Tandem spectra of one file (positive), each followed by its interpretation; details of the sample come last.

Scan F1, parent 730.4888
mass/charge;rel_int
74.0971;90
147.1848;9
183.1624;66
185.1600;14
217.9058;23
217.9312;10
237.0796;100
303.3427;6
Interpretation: Candidate ion formulas, none certain: C42H68NO9+ (62% of fragment height). Low-mass fragments fit 74.0971 C4H12N+. It comes off at 690 s.

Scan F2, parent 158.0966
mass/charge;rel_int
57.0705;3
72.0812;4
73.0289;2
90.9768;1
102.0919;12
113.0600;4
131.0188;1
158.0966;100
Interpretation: Ion formula probably C11H12N+. May be an in-source fragment. It comes off at 692 s.

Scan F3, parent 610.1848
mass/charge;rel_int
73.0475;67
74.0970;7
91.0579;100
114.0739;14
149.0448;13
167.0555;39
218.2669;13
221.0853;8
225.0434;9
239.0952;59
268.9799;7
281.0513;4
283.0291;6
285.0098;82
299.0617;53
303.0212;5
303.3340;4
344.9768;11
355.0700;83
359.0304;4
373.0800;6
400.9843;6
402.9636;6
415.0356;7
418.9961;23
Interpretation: Likely siloxane background ion. It comes off at 692 s.

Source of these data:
Source given for the study: environmental samples
Instrument: Q Exactive HF
Preparation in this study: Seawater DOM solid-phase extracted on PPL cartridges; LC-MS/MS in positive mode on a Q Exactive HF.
This injection: setting: incubation experiment E2; method: LC-MS/MS positive mode, Q Exactive HF; material: seawater dissolved organic matter; extract: PPL solid-phase extraction
Study: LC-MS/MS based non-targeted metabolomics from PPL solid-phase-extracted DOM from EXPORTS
Keywords: DOM, LC-MS/MS
MassIVE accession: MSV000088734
